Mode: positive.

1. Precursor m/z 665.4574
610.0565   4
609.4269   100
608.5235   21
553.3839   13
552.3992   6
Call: Ion formula C42H64O4P+; adduct and structure open. What was isolated is the M+2 isotope of that ion. RT = 3491 s

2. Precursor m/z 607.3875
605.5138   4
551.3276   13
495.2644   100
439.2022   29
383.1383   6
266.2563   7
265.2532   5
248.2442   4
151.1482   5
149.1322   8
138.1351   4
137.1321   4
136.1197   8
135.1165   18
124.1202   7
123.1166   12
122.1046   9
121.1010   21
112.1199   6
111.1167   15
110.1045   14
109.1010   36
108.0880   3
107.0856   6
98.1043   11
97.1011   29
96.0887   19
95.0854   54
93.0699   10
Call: C38H56O4P+; most likely C38H55O4P as [M+H]+. No structure assigned. RT = 3492 s.
Structure candidates for C38H55O4P [M+H]+, most likely first: CC(C)(C)c1ccc(OP(=O)(Oc2ccc(C(C)(C)C)cc2C(C)(C)C)Oc2ccc(C(C)(C)C)cc2C(C)(C)C)cc1 (in silico) (0.15); (2-tert-butylphenyl) bis(2,4-ditert-butylphenyl) phosphate, CC(C)(C)c1ccc(OP(=O)(Oc2ccccc2C(C)(C)C)Oc2ccc(C(C)(C)C)cc2C(C)(C)C)c(C(C)(C)C)c1 (0.06); not listed (0.79)
Assigned peaks: 551.3276 C34H48O4P+ (C4H8 lost); 495.2644 C30H40O4P+; 439.2022 C26H32O4P+; 265.2532 C18H33O+; 151.1482 C11H19+; 149.1322 C11H17+; 137.1321 C10H17+; 135.1165 C10H15+; 123.1166 C9H15+; 121.1010 C9H13+; 111.1167 C8H15+; 109.1010 C8H13+; 107.0856 C8H11+; 97.1011 C7H13+; 95.0854 C7H11+; 93.0699 C7H9+

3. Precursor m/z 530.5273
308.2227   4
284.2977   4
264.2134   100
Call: Ion formula probably C36H68NO+. This ion alone may not settle the call. Some main peaks are unassigned, so the spectrum may be mixed. RT = 3497 s

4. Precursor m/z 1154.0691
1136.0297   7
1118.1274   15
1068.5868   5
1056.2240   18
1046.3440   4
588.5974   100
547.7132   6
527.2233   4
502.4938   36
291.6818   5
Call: Ion formula C72H142N2NaO6+; adduct and structure open. This ion alone may not settle the call. Some main peaks are unassigned, so the spectrum may be mixed. RT = 3500 s

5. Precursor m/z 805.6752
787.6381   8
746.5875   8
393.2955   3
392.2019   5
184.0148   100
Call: Ion formula probably C45H94N2O7P+. A better scan would help confirm this. RT = 3500 s.
Assigned peaks: 184.0148 C7H7NO3P+

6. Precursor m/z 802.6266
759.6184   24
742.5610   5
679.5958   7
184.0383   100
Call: C45H89NO8P+; most likely C45H88NO8P as [M+H]+. No structure assigned. A better scan would help confirm this. RT = 3503 s.
Assigned peaks: 184.0383 C11H6NO2+

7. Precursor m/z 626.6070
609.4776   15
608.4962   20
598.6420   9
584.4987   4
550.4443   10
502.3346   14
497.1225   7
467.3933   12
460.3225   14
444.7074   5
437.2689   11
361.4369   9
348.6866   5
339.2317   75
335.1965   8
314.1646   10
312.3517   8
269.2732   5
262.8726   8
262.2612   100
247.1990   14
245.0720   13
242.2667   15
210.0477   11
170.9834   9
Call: Ion formula probably C39H80NO4+. A better scan would help confirm this. RT = 3510 s

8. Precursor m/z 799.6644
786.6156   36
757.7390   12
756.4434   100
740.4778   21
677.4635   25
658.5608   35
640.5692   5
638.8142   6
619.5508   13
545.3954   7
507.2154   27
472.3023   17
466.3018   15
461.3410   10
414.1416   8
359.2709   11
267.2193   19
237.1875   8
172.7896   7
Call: Ion formula C46H92N2O6P+; adduct and structure open. A better scan would help confirm this. RT = 3514 s

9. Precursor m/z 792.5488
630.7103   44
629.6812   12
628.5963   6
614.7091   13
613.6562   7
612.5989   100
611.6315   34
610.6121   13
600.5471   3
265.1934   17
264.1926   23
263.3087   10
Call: Ion formula C45H79NO8P+; adduct and structure open. A better scan would help confirm this. Some main peaks are unassigned, so the spectrum may be mixed. RT = 3514 s

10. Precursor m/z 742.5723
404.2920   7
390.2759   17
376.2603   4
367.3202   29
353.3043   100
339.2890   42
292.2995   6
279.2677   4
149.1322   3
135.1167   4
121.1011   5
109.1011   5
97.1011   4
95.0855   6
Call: Ion formula probably C42H81NO7P+. RT = 3515 s.
Assigned peaks: 404.2920 C21H43NO4P+; 390.2759 C20H41NO4P+; 376.2603 C19H39NO4P+; 367.3202 C23H43O3+; 353.3043 C22H41O3+; 339.2890 C21H39O3+; 292.2995 C20H38N+; 135.1167 C10H15+; 121.1011 C9H13+; 109.1011 C8H13+; 97.1011 C7H13+; 95.0855 C7H11+

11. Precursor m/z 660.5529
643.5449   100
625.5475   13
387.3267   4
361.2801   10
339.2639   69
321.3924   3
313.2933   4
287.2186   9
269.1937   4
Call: Ion formula C41H74NO5+; adduct and structure open. A better scan would help confirm this. Some main peaks are unassigned, so the spectrum may be mixed. RT = 3517 s

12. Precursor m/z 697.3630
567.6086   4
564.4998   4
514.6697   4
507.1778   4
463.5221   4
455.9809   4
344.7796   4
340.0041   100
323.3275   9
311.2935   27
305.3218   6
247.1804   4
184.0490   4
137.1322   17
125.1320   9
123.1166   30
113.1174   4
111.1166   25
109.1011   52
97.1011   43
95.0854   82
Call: Small ions: 137.1322 C10H17+, 125.1320 C9H17+, 123.1166 C9H15+, 111.1166 C8H15+, 109.1011 C8H13+, 97.1011 C7H13+, 95.0854 C7H11+. No formula scored well. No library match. RT = 3523 s

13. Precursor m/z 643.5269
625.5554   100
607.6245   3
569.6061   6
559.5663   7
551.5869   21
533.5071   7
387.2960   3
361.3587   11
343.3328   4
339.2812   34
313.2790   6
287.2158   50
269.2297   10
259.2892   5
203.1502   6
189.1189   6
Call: Ion formula C41H71O5+; adduct and structure open. A better scan would help confirm this. Some main peaks are unassigned, so the spectrum may be mixed. RT = 3526 s

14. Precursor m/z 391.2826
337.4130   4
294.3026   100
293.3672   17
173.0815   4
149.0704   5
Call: Ion formula probably C24H39O4+. A better scan would help confirm this. Some main peaks are unassigned, so the spectrum may be mixed. RT = 3528 s

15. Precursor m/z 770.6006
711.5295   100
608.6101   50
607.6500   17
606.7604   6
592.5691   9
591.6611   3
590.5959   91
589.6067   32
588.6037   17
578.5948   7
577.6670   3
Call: C42H86NNaO7P+; most likely C42H86NO7P as [M+Na]+. No structure assigned. Class: Glycerophospholipids. A better scan would help confirm this. RT = 3529 s.
Assigned peaks: 711.5295 C39H77NaO7P+ (C3H9N lost); 588.6037 C38H79NNaO+

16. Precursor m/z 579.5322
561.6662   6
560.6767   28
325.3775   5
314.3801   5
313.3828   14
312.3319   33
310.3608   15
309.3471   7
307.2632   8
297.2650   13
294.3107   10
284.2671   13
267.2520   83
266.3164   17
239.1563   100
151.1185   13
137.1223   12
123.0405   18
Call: Ion formula C37H71O4+; adduct and structure open. A better scan would help confirm this. RT = 3536 s

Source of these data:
Organism: Mus musculus
Acquired on: LTQ Orbitrap Velos
Study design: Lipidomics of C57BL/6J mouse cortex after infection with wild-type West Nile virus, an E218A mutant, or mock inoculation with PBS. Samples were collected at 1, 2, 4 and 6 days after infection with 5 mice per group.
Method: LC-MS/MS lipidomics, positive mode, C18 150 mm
Treatment: mock (PBS)
Material: brain cortex
Time: 6 days
Extract: MPLEx chloroform/methanol, lipid phase
Strain: C57BL/6J
Title: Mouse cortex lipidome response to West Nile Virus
